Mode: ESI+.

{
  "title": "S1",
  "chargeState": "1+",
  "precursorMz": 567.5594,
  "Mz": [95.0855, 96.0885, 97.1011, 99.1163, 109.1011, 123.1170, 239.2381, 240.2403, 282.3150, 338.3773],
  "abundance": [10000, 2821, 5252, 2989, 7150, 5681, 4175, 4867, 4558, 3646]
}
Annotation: Best ion formula, uncertain: C39H71N2+. A better scan would help confirm this. Retention 4385 s.
Peak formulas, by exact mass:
- 95.0855 = C7H11+
- 97.1011 = C7H13+
- 99.1163 = C7H15+
- 109.1011 = C8H13+
- 123.1170 = C9H15+
- 282.3150 = C19H40N+
- 338.3773 = C23H48N+

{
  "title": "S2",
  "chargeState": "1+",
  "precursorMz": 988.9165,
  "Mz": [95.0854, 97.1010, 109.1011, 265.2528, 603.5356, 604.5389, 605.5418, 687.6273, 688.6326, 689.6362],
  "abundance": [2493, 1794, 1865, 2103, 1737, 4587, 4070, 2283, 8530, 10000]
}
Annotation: Best ion formula, uncertain: C63H120NO6+. What was isolated is the M+2 isotope of that ion. Retention 4388 s.

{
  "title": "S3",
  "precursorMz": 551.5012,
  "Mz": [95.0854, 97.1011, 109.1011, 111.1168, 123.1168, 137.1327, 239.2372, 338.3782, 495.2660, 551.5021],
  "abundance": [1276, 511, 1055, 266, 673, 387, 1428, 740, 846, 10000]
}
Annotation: Ion formula C35H67O4+; adduct and structure open. Likely class: Glycerolipids. Retention 4392 s.
Peak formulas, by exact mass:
- 95.0854 = C7H11+
- 97.1011 = C7H13+
- 109.1011 = C8H13+
- 111.1168 = C8H15+
- 123.1168 = C9H15+
- 137.1327 = C10H17+
- 239.2372 = C16H31O+
- 551.5021 = C35H67O4+ (precursor)

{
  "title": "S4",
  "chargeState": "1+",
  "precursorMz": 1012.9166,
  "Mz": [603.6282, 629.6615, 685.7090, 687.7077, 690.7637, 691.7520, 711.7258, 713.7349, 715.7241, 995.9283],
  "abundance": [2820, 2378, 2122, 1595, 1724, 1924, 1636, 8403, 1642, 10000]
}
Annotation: Best ion formula, uncertain: C65H120NO6+. What was isolated is the M+2 isotope of that ion. Retention 4394 s.

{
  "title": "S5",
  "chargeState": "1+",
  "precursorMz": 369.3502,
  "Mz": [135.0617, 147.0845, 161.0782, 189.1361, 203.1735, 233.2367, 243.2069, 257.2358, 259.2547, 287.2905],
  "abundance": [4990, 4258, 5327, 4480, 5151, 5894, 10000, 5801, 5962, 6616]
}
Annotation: Ion formula C27H45+; adduct and structure open. A better scan would help confirm this. Some main peaks are unassigned, so the spectrum may be mixed. Retention 4395 s.

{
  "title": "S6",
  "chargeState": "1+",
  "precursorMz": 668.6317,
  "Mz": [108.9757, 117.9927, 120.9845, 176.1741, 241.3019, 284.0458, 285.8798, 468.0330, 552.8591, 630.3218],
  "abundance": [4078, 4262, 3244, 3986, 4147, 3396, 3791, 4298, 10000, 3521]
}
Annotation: Ion formula C45H82NO2+; adduct and structure open. A better scan would help confirm this. Retention 4396 s.

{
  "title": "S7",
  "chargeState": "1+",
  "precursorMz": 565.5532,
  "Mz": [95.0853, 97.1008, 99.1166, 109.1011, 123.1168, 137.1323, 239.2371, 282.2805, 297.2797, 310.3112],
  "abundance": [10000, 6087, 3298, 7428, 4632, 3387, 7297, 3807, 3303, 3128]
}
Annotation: Formula candidates: C37H73O3+, score 0.59. If right, neutral C37H72O3, [M+H]+. If C37H73O3+: fragments: 297.2797 C19H37O2+, 239.2371 C16H31O+, 137.1323 C10H17+, 123.1168 C9H15+, 109.1011 C8H13+, 99.1166 C7H15+, 97.1008 C7H13+, 95.0853 C7H11+. Retention 4396 s.

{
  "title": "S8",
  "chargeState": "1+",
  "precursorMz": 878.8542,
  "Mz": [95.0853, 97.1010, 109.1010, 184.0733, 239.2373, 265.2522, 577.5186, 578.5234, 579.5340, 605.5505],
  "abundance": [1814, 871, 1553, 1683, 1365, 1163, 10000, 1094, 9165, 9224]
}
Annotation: Best ion formula, uncertain: C56H112NO5+. A better scan would help confirm this. Some main peaks are unassigned, so the spectrum may be mixed. Retention 4398 s.

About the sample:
Sample origin: Homo sapiens
MS platform: LTQ Orbitrap Velos
This injection: method: lipidomics, positive mode; material: Calu-3 2B4 cells; treatment: MERS-CoV expressing RFP infection; time: 12 hours
Dataset: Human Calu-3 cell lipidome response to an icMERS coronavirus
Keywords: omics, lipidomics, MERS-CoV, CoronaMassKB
